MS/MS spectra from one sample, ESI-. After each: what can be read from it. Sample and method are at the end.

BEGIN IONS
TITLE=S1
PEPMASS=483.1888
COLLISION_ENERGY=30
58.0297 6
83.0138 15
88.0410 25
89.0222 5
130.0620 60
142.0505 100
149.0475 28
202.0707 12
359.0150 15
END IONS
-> Small ions: 142.0505 C6H8NO3-, 88.0410 C3H6NO2-, 83.0138 C4H3O2-, 58.0297 C2H4NO-. Retention 337 s.

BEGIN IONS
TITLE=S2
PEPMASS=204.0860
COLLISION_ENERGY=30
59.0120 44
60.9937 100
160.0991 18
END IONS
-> C8H14NO5-; most likely C8H15NO5 as [M-H]-. No structure assigned. This scan alone may not settle the call. Retention 338 s.
Peaks:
60.9937 = CHO3-

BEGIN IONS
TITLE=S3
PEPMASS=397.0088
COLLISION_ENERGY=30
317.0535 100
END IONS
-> Neutral losses: SO3 to 317.0535. Tentative formulas, best first: C13H9N4O9S- 0.29. Retention 338 s.

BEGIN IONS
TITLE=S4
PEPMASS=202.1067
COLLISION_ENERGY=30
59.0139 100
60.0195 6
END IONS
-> Likely Acetylcarnitine, CC(=O)OC(CC(=O)O)C[N+](C)(C)C (C9H17NO4, [M-H]-). The spectrum may be mixed. Retention 339 s.
Peaks:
59.0139 = C2H3O2- acetate or sugar cross-ring ion
Ranked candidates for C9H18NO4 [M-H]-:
Acetylcarnitine, CC(=O)OC(CC(=O)O)C[N+](C)(C)C: 79%
not listed: 21%

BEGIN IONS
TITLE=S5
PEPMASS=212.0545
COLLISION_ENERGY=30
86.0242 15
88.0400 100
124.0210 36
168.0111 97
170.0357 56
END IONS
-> Small ions: 88.0400 C3H6NO2-, 86.0242 C3H4NO2-. Retention 339 s.

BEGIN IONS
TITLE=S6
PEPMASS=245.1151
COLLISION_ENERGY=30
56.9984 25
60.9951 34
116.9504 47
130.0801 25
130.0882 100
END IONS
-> Small ions: 130.0882 C6H12NO2-, 56.9984 C2HO2-. Retention 339 s.

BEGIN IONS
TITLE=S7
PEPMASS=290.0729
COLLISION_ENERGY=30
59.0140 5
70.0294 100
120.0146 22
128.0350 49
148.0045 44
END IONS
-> Small ions: 70.0294 C3H4NO-, 59.0140 C2H3O2-. Retention 339 s.

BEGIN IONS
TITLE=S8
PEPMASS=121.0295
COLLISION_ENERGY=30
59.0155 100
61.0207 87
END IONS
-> The ion is C7H5O2-. This scan alone may not settle the call. Much of the strong signal is not assigned to this ion. Retention 340 s.

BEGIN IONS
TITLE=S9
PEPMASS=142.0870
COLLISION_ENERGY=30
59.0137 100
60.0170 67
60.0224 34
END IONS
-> C7H12NO2-; most likely C7H13NO2 as [M-H]-. No structure assigned. Retention 340 s.
Peaks:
59.0137 = C2H3O2- loss of C5H9N

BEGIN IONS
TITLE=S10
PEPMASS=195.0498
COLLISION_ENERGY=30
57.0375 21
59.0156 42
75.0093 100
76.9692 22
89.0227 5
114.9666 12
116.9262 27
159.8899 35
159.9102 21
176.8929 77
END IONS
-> The ion is C6H11O7-. This scan alone may not settle the call. Much of the strong signal is not assigned to this ion. Retention 342 s.

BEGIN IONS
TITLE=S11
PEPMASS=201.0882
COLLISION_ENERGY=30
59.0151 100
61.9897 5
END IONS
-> Best ion formula, uncertain: C8H13N2O4-. This scan alone may not settle the call. The spectrum may be mixed. Retention 343 s.

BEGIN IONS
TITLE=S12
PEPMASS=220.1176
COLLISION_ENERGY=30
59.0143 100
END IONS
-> C9H18NO5-; most likely C9H19NO5 as [M-H]-. No structure assigned. This scan alone may not settle the call. Retention 343 s.
Peaks:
59.0143 = C2H3O2-

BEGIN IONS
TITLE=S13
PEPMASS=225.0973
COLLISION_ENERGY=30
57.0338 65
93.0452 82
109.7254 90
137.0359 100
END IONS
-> C9H13N4O3-; most likely C9H14N4O3 as [M-H]-. No structure assigned. Class: Carboxylic acids and derivatives. This scan alone may not settle the call. Retention 343 s.
Peaks:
137.0359 = C6H5N2O2- loss of C3H8N2O
93.0452 = C5H5N2-
57.0338 = C3H5O-
Ranked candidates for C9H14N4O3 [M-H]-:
Alanylhistidine, CC(N)C(=O)NC(Cc1cnc[nH]1)C(=O)O: 37%
Carnosine, NCCC(=O)NC(Cc1cnc[nH]1)C(=O)O: 31%
not listed: 32%

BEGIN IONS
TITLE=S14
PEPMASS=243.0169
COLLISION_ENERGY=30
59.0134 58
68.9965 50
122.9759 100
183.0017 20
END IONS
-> C6H11O8S-; most likely C6H12O8S as [M-H]-. No structure assigned. Retention 343 s.
Peaks:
122.9759 = C2H3O4S-
59.0134 = C2H3O2-
Ranked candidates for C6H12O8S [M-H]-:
Sulfoquinovose, O=S(=O)(O)CC1OC(O)C(O)C(O)C1O: 41%
6-deoxy-6-sulfo-fructofuranose, O=S(=O)(O)CC1OC(O)(CO)C(O)C1O: 26%
2,3,4,5-tetrahydroxy-6-oxohexane-1-sulfonic acid, O=CC(O)C(O)C(O)C(O)CS(=O)(=O)O: 8%
not listed: 25%

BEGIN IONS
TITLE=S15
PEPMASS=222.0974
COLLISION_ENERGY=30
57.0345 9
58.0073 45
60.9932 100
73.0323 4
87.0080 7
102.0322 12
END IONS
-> Best ion formula, uncertain: C8H16NO6-. Retention 344 s.
Peaks:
87.0080 = C3H3O3-
60.9932 = CHO3-
57.0345 = C3H5O-

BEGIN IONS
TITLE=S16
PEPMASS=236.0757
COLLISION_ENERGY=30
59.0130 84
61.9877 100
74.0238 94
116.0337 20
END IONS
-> Best ion formula, uncertain: C8H14NO7-. Retention 344 s.
Peaks:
74.0238 = C2H4NO2-
59.0130 = C2H3O2-

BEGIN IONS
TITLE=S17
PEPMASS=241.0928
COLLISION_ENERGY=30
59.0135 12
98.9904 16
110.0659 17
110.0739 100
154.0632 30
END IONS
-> Best ion formula, uncertain: C9H13N4O4-. Retention 344 s.
Peaks:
59.0135 = C2H3O2-
Ranked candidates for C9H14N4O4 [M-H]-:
Nt-Histidinylalanine, NC(Cc1cn(CC(N)C(=O)O)cn1)C(=O)O: 37%
not listed: 63%

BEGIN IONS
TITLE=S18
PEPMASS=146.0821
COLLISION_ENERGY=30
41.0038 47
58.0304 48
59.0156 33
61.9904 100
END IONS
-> The ion is C6H12NO3-. Much of the strong signal is not assigned to this ion. Retention 344 s.

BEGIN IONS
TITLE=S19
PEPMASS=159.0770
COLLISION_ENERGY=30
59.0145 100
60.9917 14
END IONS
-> C6H11N2O3-; most likely C6H12N2O3 as [M-H]-. No structure assigned. The spectrum may be mixed. Retention 345 s.
Peaks:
59.0145 = C2H3O2-

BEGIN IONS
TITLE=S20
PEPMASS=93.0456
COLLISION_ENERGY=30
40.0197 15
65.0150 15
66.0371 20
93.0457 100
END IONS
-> C5H5N2-; most likely C5H6N2 as [M-H]-. No structure assigned. Retention 345 s.
Peaks:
93.0457 = C5H5N2- (precursor)
65.0150 = C3HN2- loss of C2H4
40.0197 = C2H2N- loss of C3H3N

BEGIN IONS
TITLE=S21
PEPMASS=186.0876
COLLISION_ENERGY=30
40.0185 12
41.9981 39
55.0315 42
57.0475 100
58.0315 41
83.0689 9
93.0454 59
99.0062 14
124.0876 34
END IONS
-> C7H12N3O3-; most likely C7H13N3O3 as [M-H]-. No structure assigned. Retention 346 s.

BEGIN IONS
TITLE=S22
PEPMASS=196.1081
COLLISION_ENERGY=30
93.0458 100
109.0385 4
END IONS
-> C9H14N3O2-; most likely C9H15N3O2 as [M-H]-. No structure assigned. Retention 346 s.
Peaks:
93.0458 = C5H5N2-
Ranked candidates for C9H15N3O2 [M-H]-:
Hercynine, C[N+](C)(C)C(Cc1cnc[nH]1)C(=O)[O-]: 45%
3-(1H-imidazol-5-yl)-2-(propylamino)propanoic acid, CCCNC(Cc1cnc[nH]1)C(=O)O: 3%
not listed: 52%

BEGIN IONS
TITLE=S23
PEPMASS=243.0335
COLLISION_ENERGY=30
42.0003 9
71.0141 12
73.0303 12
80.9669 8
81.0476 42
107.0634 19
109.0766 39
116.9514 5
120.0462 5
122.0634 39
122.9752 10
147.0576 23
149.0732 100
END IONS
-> Small ions: 73.0303 C3H5O2-, 71.0141 C3H3O2-. The spectrum may be mixed. Retention 346 s.

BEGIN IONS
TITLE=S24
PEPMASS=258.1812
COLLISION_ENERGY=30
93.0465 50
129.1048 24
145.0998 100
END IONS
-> Best ion formula, uncertain: C12H24N3O3-. This scan alone may not settle the call. Much of the strong signal is not assigned to this ion. Retention 346 s.

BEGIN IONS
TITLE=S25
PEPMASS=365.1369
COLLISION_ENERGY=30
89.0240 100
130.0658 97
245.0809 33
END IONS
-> Tentatively Tryptophan 2-C-mannoside, NC(Cc1c(C2OC(CO)C(O)C(O)C2O)[nH]c2ccccc12)C(=O)O (C17H22N2O7, [M-H]-). This scan alone may not settle the call. Retention 346 s.
Peaks:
245.0809 = C14H13O4-
130.0658 = C9H8N-
89.0240 = C3H5O3-
Ranked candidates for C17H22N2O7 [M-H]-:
Tryptophan 2-C-mannoside, NC(Cc1c(C2OC(CO)C(O)C(O)C2O)[nH]c2ccccc12)C(=O)O: 61%
O=C(O)C1Cc2c([nH]c3ccccc23)C(C(O)C(O)C(O)C(O)CO)N1: 4%
NC(Cc1c[nH]c2ccccc12)C(=O)C(O)C(=O)C(O)C(O)C(O)CO: 3%
not listed: 32%

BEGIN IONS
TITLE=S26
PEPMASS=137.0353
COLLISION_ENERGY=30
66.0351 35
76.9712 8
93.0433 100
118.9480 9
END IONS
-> C6H5N2O2-; most likely C6H6N2O2 as [M-H]-. No structure assigned. Retention 346 s.

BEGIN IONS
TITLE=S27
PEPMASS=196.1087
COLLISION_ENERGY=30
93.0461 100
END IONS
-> C9H14N3O2-; most likely C9H15N3O2 as [M-H]-. No structure assigned. Class: Carboxylic acids and derivatives. Retention 346 s.
Peaks:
93.0461 = C5H5N2-
Ranked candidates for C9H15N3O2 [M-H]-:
Hercynine, C[N+](C)(C)C(Cc1cnc[nH]1)C(=O)[O-]: 45%
3-(1H-imidazol-5-yl)-2-(propylamino)propanoic acid, CCCNC(Cc1cnc[nH]1)C(=O)O: 3%
not listed: 52%

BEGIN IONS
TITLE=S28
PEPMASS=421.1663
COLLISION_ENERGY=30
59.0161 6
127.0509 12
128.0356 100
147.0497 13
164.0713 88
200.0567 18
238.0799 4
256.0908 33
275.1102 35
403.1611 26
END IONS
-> Neutral losses: C6H10O4 to 275.1102. Small ions: 128.0356 C5H6NO3-, 127.0509 C5H7N2O2-. Retention 346 s.

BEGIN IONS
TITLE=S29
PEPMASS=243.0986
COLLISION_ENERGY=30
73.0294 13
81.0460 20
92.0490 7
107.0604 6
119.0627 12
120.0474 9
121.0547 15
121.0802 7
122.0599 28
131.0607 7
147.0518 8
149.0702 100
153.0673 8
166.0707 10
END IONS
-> Best ion formula, uncertain: C10H15N2O5-. Retention 347 s.
Peaks:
153.0673 = C7H9N2O2- loss of C3H6O3
131.0607 = C8H7N2-
122.0599 = C7H8NO-
107.0604 = C6H7N2-
81.0460 = C4H5N2-
73.0294 = C3H5O2-

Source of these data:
Study organism: Galaxea fascicularis, Clavularia inflata
MS platform: ABI Sciex 6600 TripleTOF
Study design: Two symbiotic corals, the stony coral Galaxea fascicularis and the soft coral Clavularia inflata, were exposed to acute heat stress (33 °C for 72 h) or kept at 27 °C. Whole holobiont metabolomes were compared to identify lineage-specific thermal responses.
Method: HILIC, negative mode
Material: whole coral holobiont
Time: 72 h
Treatment: control (27 °C)
Sample: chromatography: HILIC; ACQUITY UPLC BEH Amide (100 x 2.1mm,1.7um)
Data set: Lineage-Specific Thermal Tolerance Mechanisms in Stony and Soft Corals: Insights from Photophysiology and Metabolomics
